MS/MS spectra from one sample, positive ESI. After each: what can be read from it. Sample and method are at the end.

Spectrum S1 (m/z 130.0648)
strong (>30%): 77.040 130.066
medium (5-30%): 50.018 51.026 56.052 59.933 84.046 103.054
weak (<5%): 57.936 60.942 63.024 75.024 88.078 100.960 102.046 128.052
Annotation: Best ion formula, uncertain: C9H8N+. This spectrum alone may not be enough to confirm it. It comes off at 2403 s.

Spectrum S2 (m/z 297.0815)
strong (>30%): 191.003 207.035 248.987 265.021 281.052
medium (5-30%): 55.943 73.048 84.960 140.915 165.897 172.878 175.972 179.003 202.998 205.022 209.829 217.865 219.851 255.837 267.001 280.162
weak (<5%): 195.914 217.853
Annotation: Likely siloxane background ion. It comes off at 2417 s.

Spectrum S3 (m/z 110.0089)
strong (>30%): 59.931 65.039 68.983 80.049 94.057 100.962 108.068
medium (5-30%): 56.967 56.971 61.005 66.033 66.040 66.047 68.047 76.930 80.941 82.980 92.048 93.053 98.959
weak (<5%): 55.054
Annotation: No annotation. It comes off at 2403 s.

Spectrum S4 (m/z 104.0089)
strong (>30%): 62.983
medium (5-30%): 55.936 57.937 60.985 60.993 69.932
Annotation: Likely inorganic or metal-containing ion. It comes off at 2424 s.

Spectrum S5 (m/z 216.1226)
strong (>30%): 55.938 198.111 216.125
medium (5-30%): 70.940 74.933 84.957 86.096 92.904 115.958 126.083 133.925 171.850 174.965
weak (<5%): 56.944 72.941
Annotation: Best ion formula, uncertain: C10H18NO4+. It comes off at 2421 s.

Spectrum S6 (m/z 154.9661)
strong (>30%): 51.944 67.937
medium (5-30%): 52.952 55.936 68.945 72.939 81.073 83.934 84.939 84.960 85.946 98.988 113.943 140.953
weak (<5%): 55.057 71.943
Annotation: Likely inorganic or metal-containing ion. It comes off at 2411 s.

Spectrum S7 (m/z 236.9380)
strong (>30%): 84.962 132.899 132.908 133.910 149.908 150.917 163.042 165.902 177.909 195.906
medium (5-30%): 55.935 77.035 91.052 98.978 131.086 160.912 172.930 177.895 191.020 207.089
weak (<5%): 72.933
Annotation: Likely inorganic or metal-containing ion. This scan alone may not settle the call. It comes off at 2420 s.

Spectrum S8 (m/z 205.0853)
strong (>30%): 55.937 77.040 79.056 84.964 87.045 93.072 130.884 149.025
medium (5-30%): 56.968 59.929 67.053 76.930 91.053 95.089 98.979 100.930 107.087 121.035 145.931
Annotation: Best ion formula, uncertain: C12H13O3+. This scan alone may not settle the call. Some main peaks are unassigned, so the spectrum may be mixed. It comes off at 2415 s.

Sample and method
Source given for the study: vinegar
Mass spectrometer: Agilent 5977B,  TripleTOF5600
Material: commercial vinegar
Study: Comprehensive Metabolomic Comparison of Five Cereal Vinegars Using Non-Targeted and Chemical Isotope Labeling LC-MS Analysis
